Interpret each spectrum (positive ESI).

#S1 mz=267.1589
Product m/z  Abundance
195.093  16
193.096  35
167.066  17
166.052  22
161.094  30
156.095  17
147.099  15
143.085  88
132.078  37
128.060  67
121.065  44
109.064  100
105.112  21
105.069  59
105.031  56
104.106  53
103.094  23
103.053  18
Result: C15H23O4+; most likely C15H22O4 as [M+H]+. No structure assigned. tR 219 s.
Peak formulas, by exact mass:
- m/z 161.094 C11H13O+ (C4H10O3 lost)
- m/z 143.085 C11H11+ (C4H12O4 lost)
- m/z 121.065 C8H9O+ (C7H14O3 lost)
- m/z 109.064 C7H9O+ (C8H14O3 lost)
- m/z 105.069 C8H9+ (C7H14O4 lost)
- m/z 103.053 C8H7+ (C7H16O4 lost)

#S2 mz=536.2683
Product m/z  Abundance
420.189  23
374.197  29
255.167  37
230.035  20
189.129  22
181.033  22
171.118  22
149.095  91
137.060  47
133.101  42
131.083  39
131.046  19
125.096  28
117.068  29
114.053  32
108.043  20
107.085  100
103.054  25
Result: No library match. No formula scored well. Low-mass fragments fit 133.101 C10H13+, 107.085 C8H11+, 103.054 C8H7+. tR 225 s.

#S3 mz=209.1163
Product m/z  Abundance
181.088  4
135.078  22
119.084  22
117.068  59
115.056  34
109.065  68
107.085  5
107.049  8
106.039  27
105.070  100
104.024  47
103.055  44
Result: C12H17O3+; most likely C12H16O3 as [M+H]+. No structure assigned. tR 234 s.

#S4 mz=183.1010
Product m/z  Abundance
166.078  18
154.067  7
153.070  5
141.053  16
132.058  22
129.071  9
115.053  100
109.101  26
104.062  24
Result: [M+H]+ of C10H14O3; best candidate, uncertain: Mephenesin, Cc1ccccc1OCC(O)CO. tR 236 s.
Structure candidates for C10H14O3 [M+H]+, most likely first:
- Mephenesin, Cc1ccccc1OCC(O)CO, p=0.65
- not listed, p=0.35
Peak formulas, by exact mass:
- m/z 141.053 C7H9O3+ (C3H6 lost)
- m/z 115.053 C9H7+ (CH8O3 lost)
- m/z 109.101 C8H13+ (C2H2O3 lost)

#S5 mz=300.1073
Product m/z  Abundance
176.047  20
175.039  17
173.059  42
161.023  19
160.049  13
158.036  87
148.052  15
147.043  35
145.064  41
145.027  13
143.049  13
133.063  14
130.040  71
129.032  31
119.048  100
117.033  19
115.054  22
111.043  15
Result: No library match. Ranked ion formulas (unconfirmed): C13H18NO7+ 0.80. If C13H18NO7+: assigned ions: 175.039 C10H7O3+, 173.059 C11H9O2+, 161.023 C9H5O3+, 147.043 C9H7O2+, 145.064 C10H9O+, 145.027 C9H5O2+, 143.049 C10H7O+, 133.063 C9H9O+, 129.032 C9H5O+, 119.048 C8H7O+, 117.033 C8H5O+, 115.054 C9H7+, 111.043 C6H7O2+. tR 237 s.

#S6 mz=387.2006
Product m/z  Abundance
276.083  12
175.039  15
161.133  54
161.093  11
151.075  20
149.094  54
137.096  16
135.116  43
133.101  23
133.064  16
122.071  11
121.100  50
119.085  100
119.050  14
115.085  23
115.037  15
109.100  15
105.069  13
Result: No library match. No formula scored well. Low-mass fragments fit 133.101 C10H13+, 115.085 C5H11N2O+, 105.069 C8H9+. tR 237 s.

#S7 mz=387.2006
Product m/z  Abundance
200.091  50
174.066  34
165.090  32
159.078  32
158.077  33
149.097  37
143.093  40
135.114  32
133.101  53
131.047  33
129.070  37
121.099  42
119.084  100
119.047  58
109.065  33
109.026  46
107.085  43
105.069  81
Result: Ion formula probably C19H31O8+. tR 239 s.
Peak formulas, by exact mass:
- m/z 165.090 C10H13O2+
- m/z 149.097 C10H13O+
- m/z 133.101 C10H13+
- m/z 129.070 C10H9+
- m/z 121.099 C9H13+
- m/z 119.084 C9H11+
- m/z 119.047 C8H7O+
- m/z 109.065 C7H9O+
- m/z 107.085 C8H11+
- m/z 105.069 C8H9+

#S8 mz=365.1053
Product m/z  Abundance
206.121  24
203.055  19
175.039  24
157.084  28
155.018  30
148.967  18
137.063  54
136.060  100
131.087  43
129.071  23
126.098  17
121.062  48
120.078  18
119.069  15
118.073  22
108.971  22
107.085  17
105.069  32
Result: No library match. No formula scored well. Low-mass fragments fit 119.069 C5H11O3+, 105.069 C8H9+. tR 239 s.

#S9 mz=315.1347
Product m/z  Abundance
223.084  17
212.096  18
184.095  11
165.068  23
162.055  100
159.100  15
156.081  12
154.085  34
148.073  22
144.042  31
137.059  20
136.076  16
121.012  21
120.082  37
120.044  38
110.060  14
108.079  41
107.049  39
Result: Ion formula probably C17H19N2O4+. tR 241 s.
Peak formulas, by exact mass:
- m/z 184.095 C9H14NO3+ (C8H5NO lost)
- m/z 162.055 C9H8NO2+ (C8H11NO2 lost)
- m/z 156.081 C11H10N+ (C6H9NO4 lost)
- m/z 154.085 C8H12NO2+ (C9H7NO2 lost)
- m/z 137.059 C8H9O2+ (C9H10N2O2 lost)
- m/z 136.076 C8H10NO+ (C9H9NO3 lost)
- m/z 120.044 C7H6NO+ (C10H13NO3 lost)
- m/z 110.060 C6H8NO+
- m/z 108.079 C7H10N+
- m/z 107.049 C7H7O+

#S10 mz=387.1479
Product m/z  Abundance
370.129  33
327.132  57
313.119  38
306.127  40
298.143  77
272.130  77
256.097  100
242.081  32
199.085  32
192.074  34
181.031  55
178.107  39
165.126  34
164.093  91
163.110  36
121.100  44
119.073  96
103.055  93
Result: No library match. No formula scored well. Low-mass fragments fit 103.055 C8H7+. tR 242 s.

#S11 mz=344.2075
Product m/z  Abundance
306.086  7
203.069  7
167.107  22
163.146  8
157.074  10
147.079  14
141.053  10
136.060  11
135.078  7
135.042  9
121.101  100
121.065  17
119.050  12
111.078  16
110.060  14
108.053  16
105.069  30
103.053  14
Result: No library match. No formula scored well. Low-mass fragments fit 121.101 C9H13+, 121.065 C8H9O+, 105.069 C8H9+. tR 246 s.

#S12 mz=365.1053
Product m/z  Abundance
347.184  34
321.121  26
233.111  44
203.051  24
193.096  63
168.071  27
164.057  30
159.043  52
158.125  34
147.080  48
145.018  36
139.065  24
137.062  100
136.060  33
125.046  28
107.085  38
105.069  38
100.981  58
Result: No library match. No formula scored well. Losses from the precursor: C6H10O5 to 203.051. Low-mass fragments fit 107.085 C8H11+, 105.069 C8H9+. tR 247 s.

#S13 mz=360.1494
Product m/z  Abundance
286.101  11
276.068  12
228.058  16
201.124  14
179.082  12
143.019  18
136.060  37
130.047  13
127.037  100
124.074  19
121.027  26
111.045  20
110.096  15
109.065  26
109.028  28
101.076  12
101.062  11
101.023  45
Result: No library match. No formula scored well. Low-mass fragments fit 110.096 C7H12N+. tR 249 s.

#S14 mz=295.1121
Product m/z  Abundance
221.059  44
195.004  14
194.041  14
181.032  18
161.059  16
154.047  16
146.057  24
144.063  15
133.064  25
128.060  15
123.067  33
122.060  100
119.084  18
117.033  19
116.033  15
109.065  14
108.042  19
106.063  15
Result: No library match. No formula scored well. Low-mass fragments fit 122.060 C7H8NO+, 116.033 C4H6NO3+. tR 250 s.

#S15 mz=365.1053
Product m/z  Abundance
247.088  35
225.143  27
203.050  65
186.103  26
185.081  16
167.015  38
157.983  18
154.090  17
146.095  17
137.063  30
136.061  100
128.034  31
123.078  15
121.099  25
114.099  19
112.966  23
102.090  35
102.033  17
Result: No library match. No formula scored well. Losses from the precursor: C6H10O5 to 203.050. Low-mass fragments fit 128.034 C5H6NO3+, 102.033 C7H4N+. tR 256 s.

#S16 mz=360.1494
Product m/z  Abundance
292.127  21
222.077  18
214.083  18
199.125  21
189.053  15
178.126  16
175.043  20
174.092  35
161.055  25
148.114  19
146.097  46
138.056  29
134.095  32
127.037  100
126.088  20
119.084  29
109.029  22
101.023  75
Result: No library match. No formula scored well. Low-mass fragments fit 146.097 C10H12N+, 101.023 C4H5O3+. tR 256 s.

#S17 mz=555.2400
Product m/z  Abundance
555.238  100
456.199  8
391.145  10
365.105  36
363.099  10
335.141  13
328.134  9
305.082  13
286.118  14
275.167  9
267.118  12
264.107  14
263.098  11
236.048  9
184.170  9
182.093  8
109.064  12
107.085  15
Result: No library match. No formula scored well. Low-mass fragments fit 107.085 C8H11+. tR 260 s.

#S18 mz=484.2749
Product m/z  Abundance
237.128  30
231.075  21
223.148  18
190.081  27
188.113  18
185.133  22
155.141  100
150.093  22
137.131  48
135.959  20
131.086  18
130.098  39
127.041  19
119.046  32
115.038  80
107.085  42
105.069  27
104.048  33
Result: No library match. No formula scored well. Low-mass fragments fit 131.086 C10H11+, 107.085 C8H11+. tR 276 s.

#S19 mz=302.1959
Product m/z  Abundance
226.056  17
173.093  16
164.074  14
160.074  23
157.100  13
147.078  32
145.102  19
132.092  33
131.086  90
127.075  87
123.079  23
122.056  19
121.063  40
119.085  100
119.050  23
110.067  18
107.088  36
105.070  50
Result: Ion formula probably C15H28NO5+. tR 277 s.
Peak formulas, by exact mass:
- m/z 157.100 C12H13+ (C3H15NO5 lost)
- m/z 131.086 C10H11+ (C5H17NO5 lost)
- m/z 127.075 C7H11O2+ (C8H17NO3 lost)
- m/z 123.079 C8H11O+ (C7H17NO4 lost)
- m/z 121.063 C8H9O+ (C7H19NO4 lost)
- m/z 119.085 C9H11+ (C6H17NO5 lost)
- m/z 119.050 C8H7O+ (C7H21NO4 lost)
- m/z 105.070 C8H9+ (C7H19NO5 lost)

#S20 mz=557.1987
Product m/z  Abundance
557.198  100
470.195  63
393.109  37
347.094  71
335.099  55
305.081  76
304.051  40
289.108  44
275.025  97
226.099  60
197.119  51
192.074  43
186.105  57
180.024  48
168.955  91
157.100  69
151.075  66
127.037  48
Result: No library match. No formula scored well. tR 279 s.

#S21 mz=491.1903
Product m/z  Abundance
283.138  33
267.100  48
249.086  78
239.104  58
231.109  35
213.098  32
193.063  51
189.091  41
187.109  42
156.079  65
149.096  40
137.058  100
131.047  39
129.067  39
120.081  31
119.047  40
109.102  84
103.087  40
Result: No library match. No formula scored well. Low-mass fragments fit 120.081 C8H10N+, 109.102 C8H13+, 103.087 C4H11N2O+. Often a marker: 120.081 (phenylalanine immonium); isomers are possible. tR 286 s.

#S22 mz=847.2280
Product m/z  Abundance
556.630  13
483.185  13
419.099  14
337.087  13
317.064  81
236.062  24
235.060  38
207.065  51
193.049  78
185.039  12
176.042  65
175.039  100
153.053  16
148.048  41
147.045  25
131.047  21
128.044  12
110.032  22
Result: C39H43O21+; most likely C39H42O21 as [M+H]+. No structure assigned. tR 287 s.
Structure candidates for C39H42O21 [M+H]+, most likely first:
- isorhamnetin 3-(6''-(E)-sinapoylsophoroside), COc1cc(-c2oc3cc(O)cc(O)c3c(=O)c2OC2OC(COC(=O)C=Cc3cc(OC)c(O)c(OC)c3)C(O)C(O)C2OC2OC(CO)C(O)C(O)C2O)ccc1O, p=0.29
- COc1cc(O)c2c(=O)c(OC3OC(CO)C(O)C(O)C3OC3OC(COC(=O)C=Cc4cc(OC)c(O)c(OC)c4)C(O)C(O)C3O)c(-c3ccc(O)c(O)c3)oc2c1 (in silico), p=0.05
- not listed, p=0.66
Peak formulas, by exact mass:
- m/z 483.185 C23H31O11+
- m/z 337.087 C23H13O3+
- m/z 317.064 C16H13O7+
- m/z 235.060 C12H11O5+
- m/z 207.065 C11H11O4+
- m/z 193.049 C10H9O4+
- m/z 175.039 C10H7O3+
- m/z 153.053 C8H9O3+
- m/z 147.045 C9H7O2+

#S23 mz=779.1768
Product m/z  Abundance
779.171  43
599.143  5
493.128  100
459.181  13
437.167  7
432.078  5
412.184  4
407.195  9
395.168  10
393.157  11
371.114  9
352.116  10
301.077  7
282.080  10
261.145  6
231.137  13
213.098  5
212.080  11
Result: Ion formula probably C36H36NaO18+. A better scan would help confirm this. tR 293 s.
Structure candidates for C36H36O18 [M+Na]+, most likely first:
- O=C(C=Cc1ccc(O)cc1)OCC1OC(Oc2c(-c3ccc(O)cc3)oc3cc(O)cc(O)c3c2=O)C(O)C(O)C1OC1OC(CO)C(O)C(O)C1O, p=0.09
- O=C(C=Cc1ccc(O)cc1)OCC1OC(OC2C(O)C(CO)OC(Oc3c(-c4ccc(O)cc4)oc4cc(O)cc(O)c4c3=O)C2O)C(O)C(O)C1O, p=0.07
- O=C(C=Cc1ccc(O)cc1)OCC1OC(OC2C(Oc3c(-c4ccc(O)cc4)oc4cc(O)cc(O)c4c3=O)OC(CO)C(O)C2O)C(O)C(O)C1O, p=0.04
- CC1OC(Oc2cc(O)c3c(=O)c(OC4OC(COC(=O)C=Cc5ccc(O)c(O)c5)C(O)C(O)C4O)c(-c4ccc(O)cc4)oc3c2)C(O)C(O)C1O, p=0.03
- not listed, p=0.77
Peak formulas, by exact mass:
- m/z 779.171 C36H36NaO18+ (precursor)
- m/z 407.195 C27H28NaO2+
- m/z 301.077 C9H17O11+
- m/z 261.145 C14H22NaO3+
- m/z 231.137 C15H19O2+
- m/z 213.098 C7H17O7+

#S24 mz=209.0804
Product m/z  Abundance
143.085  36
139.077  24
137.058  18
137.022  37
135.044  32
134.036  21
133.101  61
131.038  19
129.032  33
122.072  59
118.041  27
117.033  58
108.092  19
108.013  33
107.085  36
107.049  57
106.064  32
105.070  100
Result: C11H13O4+; most likely C11H12O4 as [M+H]+. No structure assigned. tR 295 s.
Structure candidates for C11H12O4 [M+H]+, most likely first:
- Sinapaldehyde, COc1cc(C=CC=O)cc(OC)c1O, p=0.16
- 5,6-dimethoxy-3-methyl-3H-2-benzofuran-1-one, COc1cc2c(cc1OC)C(C)OC2=O, p=0.04
- 3,4-Dimethoxycinnamic acid, COc1ccc(C=CC(=O)O)cc1OC, p=0.04
- not listed, p=0.76
Peak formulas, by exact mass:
- m/z 137.058 C8H9O2+ (C3H4O2 lost)
- m/z 137.022 C7H5O3+ (C4H8O lost)
- m/z 135.044 C8H7O2+ (C3H6O2 lost)
- m/z 129.032 C9H5O+ (C2H8O3 lost)
- m/z 117.033 C8H5O+ (C3H8O3 lost)
- m/z 107.085 C8H11+ (C3H2O4 lost)
- m/z 107.049 C7H7O+ (C4H6O3 lost)
- m/z 105.070 C8H9+ (C3H4O4 lost)

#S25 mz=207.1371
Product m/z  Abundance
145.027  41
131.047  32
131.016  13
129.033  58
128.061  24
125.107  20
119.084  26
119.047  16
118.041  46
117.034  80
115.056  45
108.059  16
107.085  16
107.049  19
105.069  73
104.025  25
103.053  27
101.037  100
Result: Ion formula probably C13H19O2+. tR 304 s.
Peak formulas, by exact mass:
- m/z 119.084 C9H11+ (C4H8O2 lost)
- m/z 107.085 C8H11+ (C5H8O2 lost)
- m/z 107.049 C7H7O+ (C6H12O lost)
- m/z 105.069 C8H9+ (C5H10O2 lost)
- m/z 103.053 C8H7+ (C5H12O2 lost)
- m/z 101.037 C8H5+ (C5H14O2 lost)

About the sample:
Sample origin: Oldenlandia diffusa
Mass spectrometer: 6545 Q-TOF LC/MS
Preparation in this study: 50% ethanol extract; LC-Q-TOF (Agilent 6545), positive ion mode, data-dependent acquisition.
Extract: 50% ethanol
Material: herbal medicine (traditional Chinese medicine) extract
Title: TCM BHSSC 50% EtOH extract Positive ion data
Keywords: TCM, 50% EtOH extract
